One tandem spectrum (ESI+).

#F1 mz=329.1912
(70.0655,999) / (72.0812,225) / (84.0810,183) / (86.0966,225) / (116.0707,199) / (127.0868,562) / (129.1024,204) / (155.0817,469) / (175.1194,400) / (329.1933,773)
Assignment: C13H25N6O4+; most likely C13H24N6O4 as [M+H]+. No structure assigned. RT = 40 s.
Annotated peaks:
70.0655 C4H8N+
72.0812 C4H10N+
84.0810 C5H10N+
86.0966 C5H12N+
116.0707 C5H10NO2+
127.0868 C6H11N2O+
129.1024 C6H13N2O+
155.0817 C7H11N2O2+
175.1194 C6H15N4O2+
329.1933 C13H25N6O4+ precursor

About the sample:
MS platform: Q Exactive
Preparation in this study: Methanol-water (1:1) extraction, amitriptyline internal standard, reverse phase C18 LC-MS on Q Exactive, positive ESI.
Run details: medium: diluted BHI; setting: anaerobic; time: 0 h; treatment: none (BHI only); extract: methanol-water (1:1); run type: medium control; method: C18 reverse phase, positive ESI, Q Exactive
Project: Bacteroides thetaiotaomicron
Accession: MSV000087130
